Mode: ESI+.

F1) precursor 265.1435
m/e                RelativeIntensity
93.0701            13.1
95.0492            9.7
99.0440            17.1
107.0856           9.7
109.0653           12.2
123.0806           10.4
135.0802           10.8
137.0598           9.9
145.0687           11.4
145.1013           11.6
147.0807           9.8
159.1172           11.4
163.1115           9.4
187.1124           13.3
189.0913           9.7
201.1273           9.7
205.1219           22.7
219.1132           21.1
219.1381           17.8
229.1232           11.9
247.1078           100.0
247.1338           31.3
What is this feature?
Composition C15H21O4+; not identified further. Eluted at 1.3 min.
Peaks: m/z 247.1338 C15H19O3+ (H2O lost); m/z 229.1232 C15H17O2+ (2 H2O lost); m/z 219.1381 C14H19O2+ (CH2O2 lost); m/z 205.1219 C13H17O2+ (C2H4O2 lost); m/z 201.1273 C14H17O+ (CH2O2 + H2O lost); m/z 189.0913 C12H13O2+ (C3H8O2 lost); m/z 187.1124 C13H15O+ (C2H6O3 lost); m/z 163.1115 C11H15O+; m/z 159.1172 C12H15+; m/z 147.0807 C10H11O+; m/z 145.1013 C11H13+; m/z 137.0598 C8H9O2+; m/z 135.0802 C9H11O+; m/z 123.0806 C8H11O+; m/z 109.0653 C7H9O+; m/z 107.0856 C8H11+; m/z 99.0440 C5H7O2+; m/z 95.0492 C6H7O+; m/z 93.0701 C7H9+

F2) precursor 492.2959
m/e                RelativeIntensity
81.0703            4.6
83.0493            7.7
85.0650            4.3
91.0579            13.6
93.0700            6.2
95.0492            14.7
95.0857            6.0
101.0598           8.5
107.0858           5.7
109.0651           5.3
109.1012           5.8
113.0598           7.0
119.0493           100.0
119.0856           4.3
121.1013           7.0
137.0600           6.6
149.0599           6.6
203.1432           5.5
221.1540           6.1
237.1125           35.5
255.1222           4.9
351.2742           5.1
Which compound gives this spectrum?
Tentative composition C27H42NO7+. Eluted at 10.0 min.
Peaks: m/z 255.1222 C13H19O5+; m/z 237.1125 C13H17O4+; m/z 221.1540 C14H21O2+; m/z 203.1432 C14H19O+; m/z 149.0599 C9H9O2+; m/z 137.0600 C8H9O2+; m/z 121.1013 C9H13+; m/z 119.0856 C9H11+; m/z 119.0493 C8H7O+; m/z 113.0598 C6H9O2+; m/z 109.1012 C8H13+; m/z 109.0651 C7H9O+; m/z 107.0858 C8H11+; m/z 101.0598 C5H9O2+; m/z 95.0857 C7H11+; m/z 95.0492 C6H7O+; m/z 93.0700 C7H9+; m/z 85.0650 C5H9O+; m/z 83.0493 C5H7O+; m/z 81.0703 C6H9+

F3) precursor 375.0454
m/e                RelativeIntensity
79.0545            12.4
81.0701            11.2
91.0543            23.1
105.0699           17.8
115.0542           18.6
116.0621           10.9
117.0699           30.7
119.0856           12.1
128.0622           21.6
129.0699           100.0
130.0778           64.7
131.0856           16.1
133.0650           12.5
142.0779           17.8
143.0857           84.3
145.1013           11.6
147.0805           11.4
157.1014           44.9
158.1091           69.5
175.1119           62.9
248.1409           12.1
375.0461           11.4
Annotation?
Fragments with one fitting formula: 157.1014 C12H13+, 145.1013 C11H13+, 143.0857 C11H11+, 131.0856 C10H11+, 129.0699 C10H9+, 119.0856 C9H11+, 117.0699 C9H9+, 115.0542 C9H7+, 105.0699 C8H9+, 91.0543 C7H7+, 81.0701 C6H9+, 79.0545 C6H7+. Ranked ion formulas (unconfirmed): C12H17NaO10P+ (score 0.18, explains 97%); C18H16O5PS+ (score 0.14, explains 97%). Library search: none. Eluted at 9.8 min.

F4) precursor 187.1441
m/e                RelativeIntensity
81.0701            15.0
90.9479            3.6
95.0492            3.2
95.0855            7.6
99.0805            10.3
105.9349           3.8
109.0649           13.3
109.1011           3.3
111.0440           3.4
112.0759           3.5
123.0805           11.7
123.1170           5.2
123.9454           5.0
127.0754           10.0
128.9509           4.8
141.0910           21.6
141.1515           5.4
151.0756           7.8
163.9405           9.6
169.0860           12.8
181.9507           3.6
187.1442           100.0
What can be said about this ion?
Tentative composition C9H19N2O2+. This ion alone may not settle the call. Eluted at 1.4 min.
Peaks: m/z 187.1442 C9H19N2O2+ (precursor); m/z 141.0910 C8H13O2+ (CH6N2 lost); m/z 127.0754 C7H11O2+ (C2H8N2 lost); m/z 123.0805 C8H11O+ (CH8N2O lost); m/z 112.0759 C6H10NO+ (C3H9NO lost); m/z 109.1011 C8H13+ (CH6N2O2 lost); m/z 109.0649 C7H9O+ (C2H10N2O lost); m/z 99.0805 C6H11O+ (C3H8N2O lost); m/z 95.0855 C7H11+ (C2H8N2O2 lost); m/z 95.0492 C6H7O+ (C3H12N2O lost); m/z 81.0701 C6H9+

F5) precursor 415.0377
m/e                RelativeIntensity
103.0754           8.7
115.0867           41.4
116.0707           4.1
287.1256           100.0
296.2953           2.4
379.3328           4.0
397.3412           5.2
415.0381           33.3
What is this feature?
Fragments with one fitting formula: 115.0867 C5H11N2O+, 103.0754 C5H11O2+. No formula scored well. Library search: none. Eluted at 9.8 min.

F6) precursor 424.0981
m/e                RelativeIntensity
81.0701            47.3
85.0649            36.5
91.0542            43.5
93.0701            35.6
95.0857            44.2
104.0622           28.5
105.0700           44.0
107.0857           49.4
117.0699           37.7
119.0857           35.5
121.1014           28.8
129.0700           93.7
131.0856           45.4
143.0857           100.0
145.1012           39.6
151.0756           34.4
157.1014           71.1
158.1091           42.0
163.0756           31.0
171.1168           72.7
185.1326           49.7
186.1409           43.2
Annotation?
Fragments with one fitting formula: 171.1168 C13H15+, 157.1014 C12H13+, 151.0756 C9H11O2+, 145.1012 C11H13+, 143.0857 C11H11+, 131.0856 C10H11+, 129.0700 C10H9+, 121.1014 C9H13+, 119.0857 C9H11+, 117.0699 C9H9+, 107.0857 C8H11+, 105.0700 C8H9+, 95.0857 C7H11+, 93.0701 C7H9+, 91.0542 C7H7+, 85.0649 C5H9O+, 81.0701 C6H9+. Ranked ion formulas (unconfirmed): C17H18N3O10+ (score 0.33, explains 100%); C13H24NNaO11P+ (score 0.13, explains 100%). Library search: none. Eluted at 9.8 min.

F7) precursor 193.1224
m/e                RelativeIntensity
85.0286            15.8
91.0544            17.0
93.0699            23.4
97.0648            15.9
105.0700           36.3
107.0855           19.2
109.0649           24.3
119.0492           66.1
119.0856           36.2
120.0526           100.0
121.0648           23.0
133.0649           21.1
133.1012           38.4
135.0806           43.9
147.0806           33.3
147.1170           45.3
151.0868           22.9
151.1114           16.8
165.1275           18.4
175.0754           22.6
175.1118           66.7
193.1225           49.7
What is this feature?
Composition C12H17O2+; not identified further. Eluted at 0.9 min.
Peaks: m/z 193.1225 C12H17O2+ (precursor); m/z 175.1118 C12H15O+ (H2O lost); m/z 165.1275 C11H17O+ (CO lost); m/z 151.1114 C10H15O+ (C2H2O lost); m/z 147.1170 C11H15+ (CH2O2 lost); m/z 147.0806 C10H11O+ (C2H6O lost); m/z 135.0806 C9H11O+ (C3H6O lost); m/z 133.1012 C10H13+ (C2H4O2 lost); m/z 133.0649 C9H9O+ (C3H8O lost); m/z 121.0648 C8H9O+ (C4H8O lost); m/z 119.0856 C9H11+ (C3H6O2 lost); m/z 119.0492 C8H7O+ (C4H10O lost); m/z 109.0649 C7H9O+ (C5H8O lost); m/z 107.0855 C8H11+ (C4H6O2 lost); m/z 105.0700 C8H9+ (C4H8O2 lost); m/z 97.0648 C6H9O+ (C6H8O lost); m/z 93.0699 C7H9+; m/z 91.0544 C7H7+; m/z 85.0286 C4H5O2+

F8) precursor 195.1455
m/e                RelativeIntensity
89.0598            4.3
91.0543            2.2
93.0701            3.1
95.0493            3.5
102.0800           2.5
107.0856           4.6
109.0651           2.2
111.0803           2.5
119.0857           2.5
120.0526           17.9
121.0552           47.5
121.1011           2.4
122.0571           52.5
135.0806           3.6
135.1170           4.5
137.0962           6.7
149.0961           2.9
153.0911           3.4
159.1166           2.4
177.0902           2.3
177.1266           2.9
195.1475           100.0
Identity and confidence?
No formula scored well. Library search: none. Eluted at 8.0 min.

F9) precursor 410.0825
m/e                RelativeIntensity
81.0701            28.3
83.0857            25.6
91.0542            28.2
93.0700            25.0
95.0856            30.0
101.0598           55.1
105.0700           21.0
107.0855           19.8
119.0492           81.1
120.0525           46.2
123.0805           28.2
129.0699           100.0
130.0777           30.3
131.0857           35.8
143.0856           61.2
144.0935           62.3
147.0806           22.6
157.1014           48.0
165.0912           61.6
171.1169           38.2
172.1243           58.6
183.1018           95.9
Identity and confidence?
Fragments with one fitting formula: 171.1169 C13H15+, 165.0912 C10H13O2+, 157.1014 C12H13+, 143.0856 C11H11+, 131.0857 C10H11+, 129.0699 C10H9+, 123.0805 C8H11O+, 107.0855 C8H11+, 105.0700 C8H9+, 101.0598 C5H9O2+, 95.0856 C7H11+, 93.0700 C7H9+, 91.0542 C7H7+, 83.0857 C6H11+, 81.0701 C6H9+. Ranked ion formulas (unconfirmed): C16H16N3O10+ (score 0.38, explains 100%). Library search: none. Eluted at 9.4 min.

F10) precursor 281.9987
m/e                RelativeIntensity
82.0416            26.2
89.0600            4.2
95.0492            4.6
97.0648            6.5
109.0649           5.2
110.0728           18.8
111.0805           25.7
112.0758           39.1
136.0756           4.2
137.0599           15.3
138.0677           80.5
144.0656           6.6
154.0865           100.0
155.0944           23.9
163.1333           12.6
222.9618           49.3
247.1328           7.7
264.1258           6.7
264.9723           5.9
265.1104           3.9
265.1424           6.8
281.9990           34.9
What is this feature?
No formula scored well. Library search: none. Eluted at 5.1 min.

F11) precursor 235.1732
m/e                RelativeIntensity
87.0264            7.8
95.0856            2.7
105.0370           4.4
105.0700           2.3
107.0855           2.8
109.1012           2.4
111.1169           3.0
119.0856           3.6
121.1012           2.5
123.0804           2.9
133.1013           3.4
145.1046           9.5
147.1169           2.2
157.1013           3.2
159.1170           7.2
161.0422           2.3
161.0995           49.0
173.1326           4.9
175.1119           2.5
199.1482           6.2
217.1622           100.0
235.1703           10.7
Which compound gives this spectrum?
Ion C12H27O2S+, likely [M+H]+ of C12H26O2S; structure open. Eluted at 8.3 min.
Peaks: m/z 235.1703 C12H27O2S+ (precursor); m/z 217.1622 C12H25OS+ (H2O lost); m/z 161.0995 C8H17OS+ (C4H10O lost); m/z 145.1046 C8H17S+ (C4H10O2 lost); m/z 105.0370 C4H9OS+; m/z 87.0264 C4H7S+

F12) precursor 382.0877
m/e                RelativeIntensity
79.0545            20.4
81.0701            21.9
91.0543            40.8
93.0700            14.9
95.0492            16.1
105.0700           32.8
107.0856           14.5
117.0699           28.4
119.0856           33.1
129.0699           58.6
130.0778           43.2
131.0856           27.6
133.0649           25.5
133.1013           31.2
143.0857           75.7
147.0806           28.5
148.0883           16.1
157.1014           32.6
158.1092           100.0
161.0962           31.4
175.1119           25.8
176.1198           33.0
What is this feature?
Ranked ion formulas (unconfirmed): C15H16N3O9+ (score 0.78, explains 100%). If right, neutral C15H15N3O9, [M+H]+. Under C15H16N3O9+: peaks explained: 175.1119 C12H15O+, 161.0962 C11H13O+, 157.1014 C12H13+, 147.0806 C10H11O+, 143.0857 C11H11+, 133.1013 C10H13+, 133.0649 C9H9O+, 131.0856 C10H11+, 129.0699 C10H9+, 119.0856 C9H11+, 117.0699 C9H9+, 107.0856 C8H11+, 105.0700 C8H9+, 95.0492 C6H7O+, 93.0700 C7H9+, 91.0543 C7H7+, 81.0701 C6H9+, 79.0545 C6H7+. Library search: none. Eluted at 8.6 min.

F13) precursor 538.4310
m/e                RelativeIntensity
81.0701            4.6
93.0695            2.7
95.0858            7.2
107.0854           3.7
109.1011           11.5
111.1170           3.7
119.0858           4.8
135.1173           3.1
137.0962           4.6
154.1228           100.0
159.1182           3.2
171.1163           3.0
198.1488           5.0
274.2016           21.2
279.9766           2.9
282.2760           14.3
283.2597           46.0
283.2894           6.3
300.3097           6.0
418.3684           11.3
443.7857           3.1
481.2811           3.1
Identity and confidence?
Composition C28H60NO8+; not identified further. Likely class: Fatty Acyls. A better scan would help confirm this. Eluted at 11.6 min.
Peaks: m/z 418.3684 C27H48NO2+; m/z 274.2016 C14H28NO4+; m/z 198.1488 C11H20NO2+; m/z 154.1228 C9H16NO+; m/z 137.0962 C9H13O+; m/z 119.0858 C9H11+; m/z 109.1011 C8H13+; m/z 95.0858 C7H11+; m/z 81.0701 C6H9+

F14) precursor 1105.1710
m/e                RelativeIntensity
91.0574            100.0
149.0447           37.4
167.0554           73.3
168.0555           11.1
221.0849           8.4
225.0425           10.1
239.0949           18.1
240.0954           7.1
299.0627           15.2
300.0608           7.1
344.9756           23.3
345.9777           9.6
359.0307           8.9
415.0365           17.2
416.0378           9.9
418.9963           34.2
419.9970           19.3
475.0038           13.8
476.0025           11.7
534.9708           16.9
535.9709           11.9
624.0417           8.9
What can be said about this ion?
Likely siloxane background ion. Eluted at 12.2 min.

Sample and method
Source given for the study: environmental samples
Instrument: Q Exactive
Study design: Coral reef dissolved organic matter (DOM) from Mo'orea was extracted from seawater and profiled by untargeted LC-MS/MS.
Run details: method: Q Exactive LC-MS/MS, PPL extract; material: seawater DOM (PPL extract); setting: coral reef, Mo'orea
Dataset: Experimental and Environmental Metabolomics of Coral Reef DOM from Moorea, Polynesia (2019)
